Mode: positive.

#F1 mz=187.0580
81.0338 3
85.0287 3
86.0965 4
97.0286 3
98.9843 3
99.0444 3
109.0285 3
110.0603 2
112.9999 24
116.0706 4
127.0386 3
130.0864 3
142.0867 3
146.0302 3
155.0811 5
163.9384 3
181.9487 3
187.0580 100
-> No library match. No formula scored well. By mass alone: 110.0603 C6H8NO+. It comes off at 41 s.

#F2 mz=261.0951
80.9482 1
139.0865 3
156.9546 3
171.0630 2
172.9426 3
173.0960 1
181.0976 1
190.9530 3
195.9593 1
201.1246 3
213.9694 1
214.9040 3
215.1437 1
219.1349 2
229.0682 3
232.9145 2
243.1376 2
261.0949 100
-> Best ion formula, uncertain: C9H18NaO7+. The call may need more than this one scan. It comes off at 42 s.

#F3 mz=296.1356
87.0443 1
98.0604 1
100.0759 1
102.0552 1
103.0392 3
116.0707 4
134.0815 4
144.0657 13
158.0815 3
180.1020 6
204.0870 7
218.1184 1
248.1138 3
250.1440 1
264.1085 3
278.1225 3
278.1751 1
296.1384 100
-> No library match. No formula scored well. Neutral losses: CH4O to 264.1085, C6H10O5 to 134.0815. By mass alone: 158.0815 C7H12NO3+, 144.0657 C6H10NO3+, 134.0815 C5H12NO3+, 116.0707 C5H10NO2+, 103.0392 C4H7O3+, 102.0552 C4H8NO2+, 100.0759 C5H10NO+, 98.0604 C5H8NO+, 87.0443 C4H7O2+. It comes off at 43 s.

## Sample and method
Source given for the study: environmental samples
Acquired on: Q Exactive
Study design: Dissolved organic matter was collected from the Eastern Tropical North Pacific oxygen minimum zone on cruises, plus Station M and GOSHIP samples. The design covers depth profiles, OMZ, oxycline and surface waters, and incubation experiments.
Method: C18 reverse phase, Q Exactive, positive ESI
Setting: Station M
Material: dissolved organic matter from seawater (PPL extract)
Extract: solid phase extraction (PPL), methanol
Dataset: Lab ETNP 2017 and 2018
